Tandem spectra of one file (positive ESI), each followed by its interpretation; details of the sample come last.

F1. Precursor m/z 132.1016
- pk 44.0491 100.0 C2H6N+ (loss of C4H8O2)
- pk 86.0963 100.0 C5H12N+ (loss of CH2O2)
- pk 69.0698 76.7 C5H9+ (loss of CH5NO2)
- pk 43.0535 59.5 C3H7+ (loss of C3H7NO2)
- pk 41.0377 23.8 C3H5+ (loss of C3H9NO2)
- pk 43.0174 10.3 C2H3O+ (loss of C4H11NO)
- pk 55.0544 8.0 C4H7+ (loss of C2H7NO2)
- pk 73.0653 5.9 C4H9O+ (loss of C2H5NO)
- pk 57.0564 5.1
- pk 77.0378 3.9
Which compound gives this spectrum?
[M+H]+ of C6H13NO2; a weak lead is Isoleucine, CCC(C)C(N)C(=O)O or something close to it. Class: Carboxylic acids and derivatives. Estimated probability 0.66. RT 1.7 min.
Chance of each structure for C6H13NO2 [M+H]+: 66% Isoleucine, CCC(C)C(N)C(=O)O; 16% Leucine, CC(C)CC(N)C(=O)O; 18% none of these

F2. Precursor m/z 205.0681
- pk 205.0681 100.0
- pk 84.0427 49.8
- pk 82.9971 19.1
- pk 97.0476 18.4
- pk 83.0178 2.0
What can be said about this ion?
Ion formula probably C6H14NaO6+. A better scan would help confirm this. RT 1.5 min.

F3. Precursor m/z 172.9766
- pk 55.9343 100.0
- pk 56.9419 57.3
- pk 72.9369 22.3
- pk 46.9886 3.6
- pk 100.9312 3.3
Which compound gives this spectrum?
Reads as inorganic or metal-containing ion. Estimated probability 0.80. RT 2.0 min.

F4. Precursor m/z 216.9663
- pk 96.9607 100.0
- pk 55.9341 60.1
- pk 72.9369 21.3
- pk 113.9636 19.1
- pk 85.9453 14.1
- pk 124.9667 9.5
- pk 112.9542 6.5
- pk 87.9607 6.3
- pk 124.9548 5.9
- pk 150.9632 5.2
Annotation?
Reads as inorganic or metal-containing ion. Estimated probability 0.80. RT 1.9 min.

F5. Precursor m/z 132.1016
- pk 86.0959 100.0 C5H12N+ (loss of CH2O2)
- pk 44.0490 69.0 C2H6N+ (loss of C4H8O2)
- pk 69.0694 37.6 C5H9+ (loss of CH5NO2)
- pk 43.0534 33.8 C3H7+ (loss of C3H7NO2)
- pk 41.0378 13.2 C3H5+ (loss of C3H9NO2)
- pk 56.9647 7.7
- pk 57.0567 7.2
- pk 55.9339 3.9
What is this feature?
[M+H]+ of C6H13NO2; a weak lead is Isoleucine, CCC(C)C(N)C(=O)O or something close to it. Class: Carboxylic acids and derivatives. Estimated probability 0.66. RT 2.1 min.
Chance of each structure for C6H13NO2 [M+H]+: 66% Isoleucine, CCC(C)C(N)C(=O)O; 16% Leucine, CC(C)CC(N)C(=O)O; 18% none of these

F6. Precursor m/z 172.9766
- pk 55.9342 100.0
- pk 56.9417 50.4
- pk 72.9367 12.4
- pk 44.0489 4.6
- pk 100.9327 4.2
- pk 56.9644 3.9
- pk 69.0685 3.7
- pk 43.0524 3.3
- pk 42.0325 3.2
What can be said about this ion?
Reads as inorganic or metal-containing ion. Estimated probability 0.80. RT 2.0 min.

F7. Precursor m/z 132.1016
- pk 44.0498 100.0 C2H6N+ (loss of C4H8O2)
- pk 43.0533 65.1 C3H7+ (loss of C3H7NO2)
- pk 56.0487 32.6 C3H6N+ (loss of C3H8O2)
- pk 41.0384 27.6 C3H5+ (loss of C3H9NO2)
- pk 56.9638 23.6
- pk 57.0564 19.3
- pk 43.0168 17.9 C2H3O+ (loss of C4H11NO)
- pk 68.9629 6.6
- pk 62.9321 3.2
Annotation?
Likely formula C6H13NO2 ([M+H]+, ion C6H14NO2+). A better scan would help confirm this. Estimated probability 0.93. RT 1.8 min.
Chance of each structure for C6H13NO2 [M+H]+: 36% Leucine, CC(C)CC(N)C(=O)O; 18% Isoleucine, CCC(C)C(N)C(=O)O; 46% none of these

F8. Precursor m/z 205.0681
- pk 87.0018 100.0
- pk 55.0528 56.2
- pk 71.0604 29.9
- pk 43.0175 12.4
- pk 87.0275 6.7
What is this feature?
Ion formula C6H14NaO6+; adduct and structure open. This ion alone may not settle the call. Much of the strong signal is not assigned to this ion. RT 1.5 min.

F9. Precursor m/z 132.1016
- pk 44.0491 100.0 C2H6N+ (loss of C4H8O2)
- pk 86.0959 85.4 C5H12N+ (loss of CH2O2)
- pk 43.0536 49.0 C3H7+ (loss of C3H7NO2)
- pk 69.0696 28.5 C5H9+ (loss of CH5NO2)
- pk 41.0377 25.1 C3H5+ (loss of C3H9NO2)
- pk 57.0566 5.8
- pk 43.0174 4.1 C2H3O+ (loss of C4H11NO)
- pk 56.9646 3.0
- pk 62.9822 3.0
Which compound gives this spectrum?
[M+H]+ of C6H13NO2; a weak lead is Isoleucine, CCC(C)C(N)C(=O)O or something close to it. Class: Carboxylic acids and derivatives. Estimated probability 0.66. RT 2.1 min.
Chance of each structure for C6H13NO2 [M+H]+: 66% Isoleucine, CCC(C)C(N)C(=O)O; 16% Leucine, CC(C)CC(N)C(=O)O; 18% none of these

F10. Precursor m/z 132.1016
- pk 44.0490 100.0 C2H6N+ (loss of C4H8O2)
- pk 86.0963 93.5 C5H12N+ (loss of CH2O2)
- pk 43.0533 57.3 C3H7+ (loss of C3H7NO2)
- pk 41.0378 45.9 C3H5+ (loss of C3H9NO2)
- pk 69.0697 26.2 C5H9+ (loss of CH5NO2)
- pk 45.0333 14.7 C2H5O+ (loss of C4H9NO)
- pk 56.9643 14.6
- pk 55.0182 11.8 C3H3O+ (loss of C3H11NO)
- pk 55.0518 10.9
- pk 78.0178 9.1
Identity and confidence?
[M+H]+ of C6H13NO2; a weak lead is Leucine, CC(C)CC(N)C(=O)O or something close to it. Estimated probability 0.66. RT 2.1 min.
Chance of each structure for C6H13NO2 [M+H]+: 66% Leucine, CC(C)CC(N)C(=O)O; 3% Norleucine, CCCCC(N)C(=O)O; 31% none of these

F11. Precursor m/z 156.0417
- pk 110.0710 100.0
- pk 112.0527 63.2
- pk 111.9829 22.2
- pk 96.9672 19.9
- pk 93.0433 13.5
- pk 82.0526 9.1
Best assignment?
Ion formula C3H11NO4P+; adduct and structure open. A better scan would help confirm this. Much of the strong signal is not assigned to this ion. RT 1.5 min.

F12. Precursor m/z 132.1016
- pk 44.0491 100.0 C2H6N+ (loss of C4H8O2)
- pk 86.0961 83.5 C5H12N+ (loss of CH2O2)
- pk 69.0696 36.3 C5H9+ (loss of CH5NO2)
- pk 43.0536 36.0 C3H7+ (loss of C3H7NO2)
- pk 41.0381 23.8 C3H5+ (loss of C3H9NO2)
- pk 57.0568 4.3
- pk 58.0647 3.3
What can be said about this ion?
[M+H]+ of C6H13NO2; a weak lead is Isoleucine, CCC(C)C(N)C(=O)O or something close to it. Class: Carboxylic acids and derivatives. Estimated probability 0.66. RT 2.1 min.
Chance of each structure for C6H13NO2 [M+H]+: 66% Isoleucine, CCC(C)C(N)C(=O)O; 16% Leucine, CC(C)CC(N)C(=O)O; 18% none of these

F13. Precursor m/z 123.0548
- pk 123.0551 100.0 C6H7N2O+ (precursor)
- pk 80.0493 20.5 C5H6N+ (loss of HNCO)
- pk 106.0272 4.9
- pk 81.9372 3.8
- pk 67.9341 1.6
- pk 109.9448 1.3
- pk 78.0331 1.0 C5H4N+ (loss of CH3NO)
- pk 95.0306 0.8
- pk 53.0393 0.7
- pk 80.0832 0.6
Which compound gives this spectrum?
Best structure, with high confidence: Nicotinamide, NC(=O)c1cccnc1 (C6H6N2O, [M+H]+). A better scan would help confirm this. Estimated probability 0.93. RT 1.9 min.
Chance of each structure for C6H6N2O [M+H]+: 93% Nicotinamide, NC(=O)c1cccnc1; 7% none of these

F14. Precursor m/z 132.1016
- pk 86.0960 100.0 C5H12N+ (loss of CH2O2)
- pk 44.0489 70.0 C2H6N+ (loss of C4H8O2)
- pk 69.0698 42.8 C5H9+ (loss of CH5NO2)
- pk 43.0535 34.9 C3H7+ (loss of C3H7NO2)
- pk 41.0379 23.4 C3H5+ (loss of C3H9NO2)
What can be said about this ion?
[M+H]+ of C6H13NO2; a weak lead is Isoleucine, CCC(C)C(N)C(=O)O or something close to it. Estimated probability 0.66. RT 1.6 min.
Chance of each structure for C6H13NO2 [M+H]+: 66% Isoleucine, CCC(C)C(N)C(=O)O; 16% Leucine, CC(C)CC(N)C(=O)O; 18% none of these

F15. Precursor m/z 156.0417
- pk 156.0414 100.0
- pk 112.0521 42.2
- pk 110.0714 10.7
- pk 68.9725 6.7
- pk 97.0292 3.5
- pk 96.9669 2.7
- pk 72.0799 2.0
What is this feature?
Ion formula C3H11NO4P+; adduct and structure open. A better scan would help confirm this. Estimated probability 0.96. RT 1.5 min.

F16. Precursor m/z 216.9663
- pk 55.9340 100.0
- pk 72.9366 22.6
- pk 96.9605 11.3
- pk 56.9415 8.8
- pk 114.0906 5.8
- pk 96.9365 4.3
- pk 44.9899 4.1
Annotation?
Reads as inorganic or metal-containing ion. Estimated probability 0.80. RT 1.9 min.

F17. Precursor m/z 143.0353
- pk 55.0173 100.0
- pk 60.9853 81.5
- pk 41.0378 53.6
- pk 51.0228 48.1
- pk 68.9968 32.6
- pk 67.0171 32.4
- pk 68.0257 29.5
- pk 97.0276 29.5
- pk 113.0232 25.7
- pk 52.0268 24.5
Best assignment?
By mass alone: 113.0232 C5H5O3+, 55.0173 C3H3O+, 51.0228 C4H3+. RT 2.1 min.

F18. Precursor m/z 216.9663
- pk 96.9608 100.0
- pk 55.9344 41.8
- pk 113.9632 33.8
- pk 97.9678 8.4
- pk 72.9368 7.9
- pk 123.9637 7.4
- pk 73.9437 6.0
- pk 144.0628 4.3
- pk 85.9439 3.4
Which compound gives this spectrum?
Reads as inorganic or metal-containing ion. Estimated probability 0.80. RT 1.9 min.

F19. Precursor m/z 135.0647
- pk 41.0380 100.0 C3H5+ (loss of C2H6O4)
- pk 53.0375 93.3 C4H5+ (loss of CH6O4)
- pk 45.0323 83.8
- pk 69.0334 52.2 C4H5O+ (loss of CH6O3)
- pk 43.0169 46.5 C2H3O+ (loss of C3H8O3)
- pk 53.0134 45.7
- pk 51.0225 32.8 C4H3+ (loss of CH8O4)
- pk 60.9860 21.0
- pk 133.0500 8.6
- pk 40.9146 5.1
Annotation?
Ion formula probably C5H11O4+. Estimated probability 0.51. RT 1.6 min.

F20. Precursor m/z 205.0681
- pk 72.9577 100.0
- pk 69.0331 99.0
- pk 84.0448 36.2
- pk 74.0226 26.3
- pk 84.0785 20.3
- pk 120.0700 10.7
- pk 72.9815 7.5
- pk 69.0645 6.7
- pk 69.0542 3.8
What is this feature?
Ion formula C6H14NaO6+; adduct and structure open. This ion alone may not settle the call. Much of the strong signal is not assigned to this ion. RT 1.6 min.

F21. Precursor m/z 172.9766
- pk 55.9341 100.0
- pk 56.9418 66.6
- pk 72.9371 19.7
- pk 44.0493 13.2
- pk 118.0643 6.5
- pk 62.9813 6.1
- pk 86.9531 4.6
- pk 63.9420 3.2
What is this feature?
Reads as inorganic or metal-containing ion. Estimated probability 0.80. RT 2.1 min.

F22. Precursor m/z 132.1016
- pk 44.0491 100.0 C2H6N+ (loss of C4H8O2)
- pk 86.0960 70.3 C5H12N+ (loss of CH2O2)
- pk 69.0694 21.3 C5H9+ (loss of CH5NO2)
- pk 41.0376 18.7 C3H5+ (loss of C3H9NO2)
- pk 62.9820 17.1
- pk 69.0331 15.1 C4H5O+ (loss of C2H9NO)
- pk 61.0264 11.7
- pk 57.0564 10.5
- pk 80.9642 8.6
- pk 90.0546 8.5 C3H8NO2+ (loss of C3H6)
What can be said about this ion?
[M+H]+ of C6H13NO2; a weak lead is Leucine, CC(C)CC(N)C(=O)O or something close to it. Estimated probability 0.52. RT 1.8 min.
Chance of each structure for C6H13NO2 [M+H]+: 52% Leucine, CC(C)CC(N)C(=O)O; 10% Isoleucine, CCC(C)C(N)C(=O)O; 38% none of these

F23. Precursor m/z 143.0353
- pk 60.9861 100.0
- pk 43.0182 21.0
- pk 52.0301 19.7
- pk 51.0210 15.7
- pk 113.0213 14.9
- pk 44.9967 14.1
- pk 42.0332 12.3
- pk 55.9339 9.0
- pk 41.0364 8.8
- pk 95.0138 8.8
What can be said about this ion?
By mass alone: 43.0182 C2H3O+, 42.0332 C2H4N+. RT 2.1 min.

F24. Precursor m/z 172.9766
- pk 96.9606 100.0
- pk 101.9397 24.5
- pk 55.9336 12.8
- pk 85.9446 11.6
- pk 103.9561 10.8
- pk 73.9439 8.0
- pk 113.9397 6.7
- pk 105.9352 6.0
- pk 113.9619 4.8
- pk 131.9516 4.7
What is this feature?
Reads as inorganic or metal-containing ion. Estimated probability 0.80. RT 2.1 min.

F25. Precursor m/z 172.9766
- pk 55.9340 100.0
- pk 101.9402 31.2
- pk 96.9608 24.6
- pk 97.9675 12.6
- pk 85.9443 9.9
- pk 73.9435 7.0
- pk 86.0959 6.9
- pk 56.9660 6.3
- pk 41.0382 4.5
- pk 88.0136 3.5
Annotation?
Reads as inorganic or metal-containing ion. Estimated probability 0.80. RT 2.1 min.

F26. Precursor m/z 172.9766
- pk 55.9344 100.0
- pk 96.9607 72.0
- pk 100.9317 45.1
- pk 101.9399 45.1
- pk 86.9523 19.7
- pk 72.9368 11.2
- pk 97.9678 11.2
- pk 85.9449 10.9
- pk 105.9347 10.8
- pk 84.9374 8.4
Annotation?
Reads as inorganic or metal-containing ion. Estimated probability 0.80. RT 2.0 min.

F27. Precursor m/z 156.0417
- pk 56.0485 100.0 C3H6N+ (loss of H5O4P)
- pk 93.0446 42.6
- pk 81.0443 29.2
- pk 95.0592 21.1
What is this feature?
Ion formula probably C3H11NO4P+. A better scan would help confirm this. Estimated probability 0.90. RT 1.5 min.

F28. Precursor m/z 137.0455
- pk 55.0287 100.0 C2H3N2+ (loss of C3H2N2O)
- pk 65.0129 59.2 C3HN2+ (loss of C2H4N2O)
- pk 54.9855 24.3
- pk 67.0282 24.2 C3H3N2+ (loss of C2H2N2O)
- pk 82.0389 17.4 C3H4N3+ (loss of C2HNO)
- pk 55.0169 14.2 C3H3O+ (loss of C2H2N4)
- pk 56.9644 13.3
- pk 94.0394 11.9 C4H4N3+ (loss of HNCO)
- pk 56.0129 6.0 C2H2NO+ (loss of C3H3N3)
- pk 93.0075 5.7 C4HN2O+ (loss of CH4N2)
Identity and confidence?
Likely Hypoxanthine, Oc1ncnc2nc[nH]c12 (C5H4N4O, [M+H]+). Estimated probability 0.71. RT 2.0 min.
Chance of each structure for C5H4N4O [M+H]+: 71% Hypoxanthine, Oc1ncnc2nc[nH]c12; 7% Allopurinol, Oc1ncnc2n[nH]cc12; 22% none of these

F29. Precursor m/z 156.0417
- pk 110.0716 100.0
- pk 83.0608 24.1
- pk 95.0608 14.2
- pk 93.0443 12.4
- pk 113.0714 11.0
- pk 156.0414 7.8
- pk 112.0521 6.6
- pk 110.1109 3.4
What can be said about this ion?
Ion formula C3H11NO4P+; adduct and structure open. A better scan would help confirm this. Much of the strong signal is not assigned to this ion. RT 1.5 min.

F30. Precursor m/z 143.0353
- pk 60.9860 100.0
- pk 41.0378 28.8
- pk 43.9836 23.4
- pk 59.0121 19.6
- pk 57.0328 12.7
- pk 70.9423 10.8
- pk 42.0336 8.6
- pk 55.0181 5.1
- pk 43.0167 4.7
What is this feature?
By mass alone: 55.0181 C3H3O+, 42.0336 C2H4N+. RT 1.8 min.

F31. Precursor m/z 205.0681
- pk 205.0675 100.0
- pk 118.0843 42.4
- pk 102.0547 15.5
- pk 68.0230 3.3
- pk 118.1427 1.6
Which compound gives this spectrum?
Ion formula probably C6H14NaO6+. A better scan would help confirm this. RT 1.5 min.

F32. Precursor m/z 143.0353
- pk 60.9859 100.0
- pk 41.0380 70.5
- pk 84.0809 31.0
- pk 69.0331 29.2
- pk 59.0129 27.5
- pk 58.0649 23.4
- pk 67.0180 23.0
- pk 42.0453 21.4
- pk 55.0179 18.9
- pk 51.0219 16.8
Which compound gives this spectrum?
By mass alone: 69.0331 C4H5O+, 67.0180 C4H3O+, 59.0129 C2H3O2+, 55.0179 C3H3O+, 41.0380 C3H5+. RT 1.8 min.

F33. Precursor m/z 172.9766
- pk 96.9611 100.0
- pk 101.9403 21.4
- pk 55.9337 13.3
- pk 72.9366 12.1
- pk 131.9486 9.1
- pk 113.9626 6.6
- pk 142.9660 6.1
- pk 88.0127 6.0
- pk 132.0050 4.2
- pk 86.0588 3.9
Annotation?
Reads as inorganic or metal-containing ion. Estimated probability 0.80. RT 2.1 min.

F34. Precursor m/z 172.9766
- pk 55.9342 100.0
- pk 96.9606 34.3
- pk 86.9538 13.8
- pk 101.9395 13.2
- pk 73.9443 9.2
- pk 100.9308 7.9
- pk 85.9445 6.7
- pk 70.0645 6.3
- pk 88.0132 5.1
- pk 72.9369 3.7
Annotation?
Reads as inorganic or metal-containing ion. Estimated probability 0.80. RT 2.0 min.

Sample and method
Sample origin: Aspergillus section Flavi
Acquired on: Agilent Quadrupole Time-of-Flight LC/MS
Extract: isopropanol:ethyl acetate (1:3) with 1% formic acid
Time: 7 days
Material: agar culture plugs
Medium: Czapek yeast agar (CYA)
Study: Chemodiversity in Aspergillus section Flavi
